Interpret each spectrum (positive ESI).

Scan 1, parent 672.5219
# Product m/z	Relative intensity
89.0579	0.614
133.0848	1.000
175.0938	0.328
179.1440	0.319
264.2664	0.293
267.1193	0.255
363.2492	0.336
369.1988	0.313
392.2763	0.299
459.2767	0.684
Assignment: No formula scored well. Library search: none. Elutes at 499 s.

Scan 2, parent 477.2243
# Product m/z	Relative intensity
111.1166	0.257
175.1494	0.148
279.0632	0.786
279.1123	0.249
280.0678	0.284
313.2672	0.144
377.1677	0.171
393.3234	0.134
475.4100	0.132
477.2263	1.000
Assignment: Best ion formula, uncertain: C27H34NaO6+. This scan alone may not settle the call. Elutes at 510 s.

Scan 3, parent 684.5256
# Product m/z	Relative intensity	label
103.0734	0.105
283.2627	1.000	C18H35O2+
284.2647	0.227
285.2702	0.062
322.2494	0.057
327.2968	0.058
385.2395	0.081
386.2403	0.059	C16H36NO9+
389.3026	0.049
684.5251	0.068	C35H74NO11+ (precursor)
Assignment: Best ion formula, uncertain: C35H74NO11+. Elutes at 562 s.

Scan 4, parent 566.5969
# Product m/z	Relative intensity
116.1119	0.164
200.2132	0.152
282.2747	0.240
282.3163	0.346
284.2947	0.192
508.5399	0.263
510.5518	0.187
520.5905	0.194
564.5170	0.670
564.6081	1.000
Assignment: Precursor loses CH2O2 to 520.5905. No formula scored well. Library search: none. Elutes at 760 s.

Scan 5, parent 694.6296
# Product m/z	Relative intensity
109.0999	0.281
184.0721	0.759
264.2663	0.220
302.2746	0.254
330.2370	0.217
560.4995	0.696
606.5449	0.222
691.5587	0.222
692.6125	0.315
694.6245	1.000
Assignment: No formula scored well. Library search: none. Elutes at 782 s.

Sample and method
Study organism: Pseudomonas aeruginosa group
Acquired on: maXis
Material: sputum culture in artificial CF medium
Setting: pH 6
Data set: WinCF pH Experiments
Tags: cystic fibrosis
